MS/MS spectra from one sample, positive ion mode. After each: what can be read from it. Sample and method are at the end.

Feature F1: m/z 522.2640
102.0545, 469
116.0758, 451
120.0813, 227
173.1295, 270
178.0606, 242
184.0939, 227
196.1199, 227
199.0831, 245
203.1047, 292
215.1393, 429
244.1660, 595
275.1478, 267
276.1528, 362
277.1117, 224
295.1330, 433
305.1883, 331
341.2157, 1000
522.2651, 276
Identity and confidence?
Small ions: 120.0813 C8H10N+, 102.0545 C4H8NO2+. Commonly read as 120.0813 (phenylalanine immonium), though other structures fit. Formula: undetermined. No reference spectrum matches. tR 1.4 min.

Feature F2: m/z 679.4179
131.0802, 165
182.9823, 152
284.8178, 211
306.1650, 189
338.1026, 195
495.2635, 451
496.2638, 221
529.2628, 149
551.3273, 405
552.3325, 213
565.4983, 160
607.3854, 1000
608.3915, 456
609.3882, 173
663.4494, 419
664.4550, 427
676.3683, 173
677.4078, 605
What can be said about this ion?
Ion formula probably C39H60NaO8+. This ion alone may not settle the call. Some main peaks are unassigned, so the spectrum may be mixed. tR 8.6 min.

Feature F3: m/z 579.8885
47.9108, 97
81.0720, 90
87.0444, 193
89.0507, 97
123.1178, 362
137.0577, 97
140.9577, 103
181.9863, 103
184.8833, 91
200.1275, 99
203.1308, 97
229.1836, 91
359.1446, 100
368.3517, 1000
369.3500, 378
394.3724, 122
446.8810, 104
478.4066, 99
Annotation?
Small ions: 123.1178 C9H15+, 87.0444 C4H7O2+. Formula: undetermined. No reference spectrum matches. tR 9.1 min.

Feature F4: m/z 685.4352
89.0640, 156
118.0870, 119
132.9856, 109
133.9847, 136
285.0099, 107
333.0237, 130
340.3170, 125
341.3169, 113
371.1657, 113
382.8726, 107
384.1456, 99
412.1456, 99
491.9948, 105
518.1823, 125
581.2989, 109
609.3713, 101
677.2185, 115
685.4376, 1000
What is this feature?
Ion formula C42H63NaO4P+; adduct and structure open. This ion alone may not settle the call. tR 7.9 min.

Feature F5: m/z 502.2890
95.0848, 294 C7H11+
97.0292, 196 C5H5O2+
128.0705, 229 C6H10NO2+
132.1062, 252
140.0666, 199 C5H11NNaO2+
176.0573, 199
176.9923, 183 C3H7NaO5P+
194.9999, 268
198.0877, 190
203.0992, 190
258.1310, 196
333.9225, 186
340.2950, 190
352.9561, 206
441.2358, 232 C21H39NaO6P+ loss of C2H7NO
458.2728, 186
459.2457, 1000 C21H41NaO7P+ loss of C2H5N
460.2581, 274
Annotation?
Likely formula C23H46NO7P ([M+Na]+, ion C23H46NNaO7P+). Class: Glycerophospholipids. A better scan would help confirm this. (p = 0.92). tR 6.9 min.

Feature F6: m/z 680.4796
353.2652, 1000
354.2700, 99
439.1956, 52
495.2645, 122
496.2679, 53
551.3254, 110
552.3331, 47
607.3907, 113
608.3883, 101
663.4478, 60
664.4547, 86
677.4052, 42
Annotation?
Ion formula probably C42H67NO4P+. tR 8.4 min.

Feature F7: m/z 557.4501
132.0997, 81
133.0680, 88
153.0941, 106
161.0939, 79
223.0676, 75
224.0634, 78
267.1066, 82
276.9622, 82
301.2112, 1000 C15H29N2O4+
302.2149, 321
313.2603, 81
347.1993, 97
428.4337, 75
429.1088, 89
515.0051, 79
519.3109, 119
539.4189, 106
555.4465, 82
What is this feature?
Ion formula probably C31H61N2O6+. A better scan would help confirm this. (p = 0.78). tR 9.0 min.

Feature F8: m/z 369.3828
81.0701, 205 C6H9+
106.0841, 135
109.0986, 96
121.0996, 96 C9H13+
123.1184, 122
176.0707, 143
211.8755, 96
235.0132, 102
237.1942, 86
249.2534, 113
262.7768, 109
320.0125, 98
324.3244, 1000 C21H42NO+ loss of C2H7N
325.3303, 316
326.3156, 94
329.0585, 88
349.3171, 113
369.3862, 81 C23H49N2O+ precursor
Best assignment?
Likely formula C23H48N2O ([M+H]+, ion C23H49N2O+). (p = 0.77). tR 8.1 min.
Chance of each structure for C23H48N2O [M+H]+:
  0.36 Stearamidopropyl dimethylamine, CCCCCCCCCCCCCCCCCC(=O)NCCCN(C)C
  0.17 N-[3-(dimethylamino)propyl]-16-methylheptadecanamide, CC(C)CCCCCCCCCCCCCCC(=O)NCCCN(C)C
  0.05 N-[1-(dimethylamino)propan-2-yl]octadecanamide, CCCCCCCCCCCCCCCCCC(=O)NC(C)CN(C)C
  0.42 something else

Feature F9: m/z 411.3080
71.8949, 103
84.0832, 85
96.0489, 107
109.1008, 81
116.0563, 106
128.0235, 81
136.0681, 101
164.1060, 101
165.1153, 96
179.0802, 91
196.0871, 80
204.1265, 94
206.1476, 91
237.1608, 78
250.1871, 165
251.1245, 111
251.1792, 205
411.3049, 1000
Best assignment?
Ion formula probably C22H44NaO5+. This ion alone may not settle the call. tR 9.0 min.

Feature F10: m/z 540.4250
99.9891, 93
102.0914, 247 C5H12NO+
112.0274, 106
123.1155, 216 C9H15+
128.1093, 87
162.0444, 84
263.1936, 87
283.2626, 207 C18H35O2+
284.2830, 100
291.7650, 122
338.9230, 87
340.3192, 1000 C21H42NO2+
341.3239, 377
362.7500, 84
366.3328, 195 C23H44NO2+
451.2294, 87
538.3438, 82
540.4216, 125 C31H58NO6+ precursor
Best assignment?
Ion formula probably C31H58NO6+. (p = 0.85). tR 7.8 min.

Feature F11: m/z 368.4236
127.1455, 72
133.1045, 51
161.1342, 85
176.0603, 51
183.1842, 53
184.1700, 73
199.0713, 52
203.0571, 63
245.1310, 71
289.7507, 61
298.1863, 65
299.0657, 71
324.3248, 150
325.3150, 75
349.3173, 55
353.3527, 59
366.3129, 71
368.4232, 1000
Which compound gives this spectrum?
Ion formula probably C25H54N+. A better scan would help confirm this. tR 9.1 min.

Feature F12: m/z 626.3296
86.0957, 88 C5H12N+
116.0715, 115 C5H10NO2+
120.0824, 78
183.1487, 827 C10H19N2O+
184.1516, 89
206.0553, 119 C9H8N3O3+
211.1433, 551 C11H19N2O2+
229.1529, 189 C11H21N2O3+
273.1347, 1000
274.1365, 329
301.1304, 828
302.1321, 267
326.2077, 245
327.2094, 209
398.1811, 320 C20H24N5O4+
399.1855, 89
456.2756, 78
511.2607, 77 C26H35N6O5+
Identity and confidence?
Likely formula C31H43N7O7 ([M+H]+, ion C31H44N7O7+). (p = 0.81). tR 4.9 min.

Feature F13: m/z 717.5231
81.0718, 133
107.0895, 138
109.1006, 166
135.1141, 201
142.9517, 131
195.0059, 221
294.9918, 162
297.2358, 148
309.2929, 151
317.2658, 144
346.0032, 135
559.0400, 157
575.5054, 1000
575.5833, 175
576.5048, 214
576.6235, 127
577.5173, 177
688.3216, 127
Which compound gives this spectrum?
Precursor loses C2H8NO4P to 576.5048. Small ions: 109.1006 C8H13+. Formula: undetermined. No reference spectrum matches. tR 7.4 min.

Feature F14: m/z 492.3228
123.1186, 140
125.0607, 125
161.0259, 121
185.1673, 123
216.0982, 155
226.1453, 121
229.1476, 127
235.2971, 146
251.0442, 563 C12H12O4P+
252.0475, 138
307.1083, 581 C16H20O4P+
307.1855, 131
308.1148, 437
363.1707, 1000 C20H28O4P+
364.1718, 591
364.2275, 138
419.2309, 178 C24H36O4P+ loss of C4H11N
421.2551, 203
Identity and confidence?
Ion formula probably C28H47NO4P+. This ion alone may not settle the call. (p = 0.84). tR 8.4 min.

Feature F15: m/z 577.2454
129.1015, 145 C6H13N2O+
133.0640, 252 C9H9O+
148.0592, 127 C5H10NO4+
171.0786, 131
187.1085, 144 C8H15N2O3+
189.0872, 124
201.1213, 135
217.0809, 1000
218.0836, 137
227.0679, 282
229.1152, 188 C5H17N4O6+
231.1438, 123 C9H19N4O3+
244.0901, 451
244.1267, 176
262.1007, 426
316.1495, 115 C13H22N3O6+
317.1515, 149
344.1412, 124
Best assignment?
Likely formula C22H36N6O12 ([M+H]+, ion C22H37N6O12+). A better scan would help confirm this. (p = 0.86). tR 0.6 min.

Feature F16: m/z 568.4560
79.0584, 105
85.0961, 97
102.0916, 190 C5H12NO+
123.1158, 211 C9H15+
133.0656, 94 C9H9O+
225.8881, 112
299.0865, 79
307.1029, 82
311.2948, 421 C20H39O2+
312.2975, 143
328.3288, 83
368.3522, 1000 C23H46NO2+
368.4020, 106
369.3539, 296
369.4091, 114 C25H53O+
443.3369, 89 C25H47O6+
566.3264, 83
568.4572, 225 C33H62NO6+ precursor
What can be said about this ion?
Likely formula C33H61NO6 ([M+H]+, ion C33H62NO6+). A better scan would help confirm this. (p = 0.78). tR 8.5 min.
Chance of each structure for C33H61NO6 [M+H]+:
  0.15 CCCCCCCCCCCCCCCCCC(=O)OCCN1C(C)(C)CC(OC(=O)CCC(=O)O)CC1(C)C (in silico)
  0.85 something else

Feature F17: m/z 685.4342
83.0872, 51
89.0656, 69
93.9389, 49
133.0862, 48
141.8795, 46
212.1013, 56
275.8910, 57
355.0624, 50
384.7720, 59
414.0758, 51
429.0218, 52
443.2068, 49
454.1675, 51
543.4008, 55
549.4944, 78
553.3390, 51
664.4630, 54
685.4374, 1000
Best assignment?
Ion formula C42H63NaO4P+; adduct and structure open. This ion alone may not settle the call. tR 8.3 min.

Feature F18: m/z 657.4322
147.1100, 155
149.1593, 160
205.1243, 153
219.1677, 160
259.1671, 930 C17H23O2+
260.1741, 155
267.1228, 1000 C14H19O5+
268.1287, 200
323.1848, 771 C18H27O5+
324.1894, 274
325.1978, 193 C18H29O5+
326.1474, 151
415.1694, 542
433.1791, 169
471.2342, 164 C27H35O7+
519.2640, 207
527.2997, 243 C31H43O7+
583.3444, 155
Which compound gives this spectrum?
Ion formula probably C39H61O8+. A better scan would help confirm this. (p = 0.72). tR 8.5 min.
Chance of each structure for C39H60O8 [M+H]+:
  0.28 CC(C)(C)c1cc(CCC(=O)OCC(CO)(CO)COC(=O)CCc2cc(C(C)(C)C)c(O)c(C(C)(C)C)c2)cc(C(C)(C)C)c1O
  0.07 CC(C)(C)c1cc(CCC(=O)OCC(C)(COC(=O)CCc2cc(C(C)(C)C)c(O)c(C(C)(C)C)c2)C(O)O)cc(C(C)(C)C)c1O
  0.03 CC(C)(C)c1cc(CCC(=O)OCOCCCOCOC(=O)CCc2cc(C(C)(C)C)c(O)c(C(C)(C)C)c2)cc(C(C)(C)C)c1O
  0.62 something else

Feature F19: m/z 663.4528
93.0719, 76
136.0633, 102
204.0837, 77
229.1172, 79
352.1541, 79
383.1404, 165 C22H24O4P+
439.2023, 242 C26H32O4P+
439.2443, 136
440.2007, 117
495.2646, 1000 C30H40O4P+
496.2653, 327
519.2612, 78
551.3287, 693 C34H48O4P+
552.3265, 556
552.4093, 84
554.3361, 84
607.3881, 378 C38H56O4P+ loss of C4H8
608.3936, 120
Identity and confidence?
[M+H]+ of C42H63O4P; best candidate, uncertain: Tris(2,4-di-tert-butylphenyl)phosphate, CC(C)(C)c1ccc(OP(=O)(Oc2ccc(C(C)(C)C)cc2C(C)(C)C)Oc2ccc(C(C)(C)C)cc2C(C)(C)C)c(C(C)(C)C)c1. Class: Organic phosphoric acids and derivatives. (p = 0.55). tR 8.4 min.
Chance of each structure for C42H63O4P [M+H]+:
  0.55 Tris(2,4-di-tert-butylphenyl)phosphate, CC(C)(C)c1ccc(OP(=O)(Oc2ccc(C(C)(C)C)cc2C(C)(C)C)Oc2ccc(C(C)(C)C)cc2C(C)(C)C)c(C(C)(C)C)c1
  0.45 something else

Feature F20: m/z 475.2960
78.9347, 47
120.0976, 44
126.9505, 46
173.8777, 49
175.0164, 67
183.1465, 44
187.0274, 49
251.0461, 1000 C12H12O4P+
252.0479, 129
254.0499, 48
269.0690, 48
307.1084, 903 C16H20O4P+
307.1572, 42
308.1088, 198
309.1148, 98
333.0916, 45
363.1699, 702 C20H28O4P+
364.1749, 278
What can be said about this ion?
Likely formula C28H43O4P ([M+H]+, ion C28H44O4P+). A better scan would help confirm this. (p = 0.72). tR 8.5 min.
Chance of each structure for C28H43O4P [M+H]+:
  0.15 bis(4-tert-butylphenyl) 2-ethylhexyl phosphate, CCCCC(CC)COP(=O)(Oc1ccc(C(C)(C)C)cc1)Oc1ccc(C(C)(C)C)cc1
  0.14 CC(C)(C)CC(C)(C)c1ccc(OP(=O)(O)Oc2ccc(C(C)(C)CC(C)(C)C)cc2)cc1
  0.71 something else

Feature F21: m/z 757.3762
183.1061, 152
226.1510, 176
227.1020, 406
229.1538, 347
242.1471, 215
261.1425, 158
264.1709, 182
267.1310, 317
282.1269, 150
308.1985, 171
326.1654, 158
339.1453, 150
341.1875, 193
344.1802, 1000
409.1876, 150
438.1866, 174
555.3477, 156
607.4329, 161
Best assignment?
Formula: undetermined. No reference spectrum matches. tR 4.9 min.

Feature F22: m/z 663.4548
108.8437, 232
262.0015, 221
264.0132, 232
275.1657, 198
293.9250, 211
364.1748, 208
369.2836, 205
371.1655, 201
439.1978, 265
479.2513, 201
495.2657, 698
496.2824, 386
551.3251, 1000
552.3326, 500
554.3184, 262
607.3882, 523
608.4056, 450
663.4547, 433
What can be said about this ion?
Ion formula C42H64O4P+; adduct and structure open. A better scan would help confirm this. tR 7.8 min.

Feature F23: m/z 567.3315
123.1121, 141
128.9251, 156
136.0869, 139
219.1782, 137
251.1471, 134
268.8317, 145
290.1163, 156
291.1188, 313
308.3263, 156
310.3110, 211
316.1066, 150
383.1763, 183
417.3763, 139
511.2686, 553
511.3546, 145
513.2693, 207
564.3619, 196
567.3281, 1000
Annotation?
Precursor loses C4H8 to 511.2686. Formula: undetermined. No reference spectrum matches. tR 9.5 min.

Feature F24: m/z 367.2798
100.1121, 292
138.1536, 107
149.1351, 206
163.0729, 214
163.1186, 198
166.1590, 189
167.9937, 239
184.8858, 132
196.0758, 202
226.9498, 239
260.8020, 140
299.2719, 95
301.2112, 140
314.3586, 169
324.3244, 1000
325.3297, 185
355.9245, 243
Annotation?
Small ions: 166.1590 C11H20N+, 100.1121 C6H14N+. Formula: undetermined. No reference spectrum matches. tR 9.0 min.

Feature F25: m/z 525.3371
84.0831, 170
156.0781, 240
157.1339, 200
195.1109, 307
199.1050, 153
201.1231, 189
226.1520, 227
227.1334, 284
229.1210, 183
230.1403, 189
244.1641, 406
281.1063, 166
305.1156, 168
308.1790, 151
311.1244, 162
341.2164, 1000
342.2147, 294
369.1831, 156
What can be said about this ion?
Small ions: 157.1339 C8H17N2O+. Formula: undetermined. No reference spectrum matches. tR 1.4 min.

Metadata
Source given for the study: Homo sapiens
Instrument: maXis
Preparation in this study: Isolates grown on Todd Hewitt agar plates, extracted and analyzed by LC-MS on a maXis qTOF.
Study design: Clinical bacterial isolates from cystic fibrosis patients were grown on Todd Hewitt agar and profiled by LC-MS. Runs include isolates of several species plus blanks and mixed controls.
Medium: Todd Hewitt agar
Material: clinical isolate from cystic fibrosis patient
Dataset: CF Strains Todd Hewitt Agar
Accession: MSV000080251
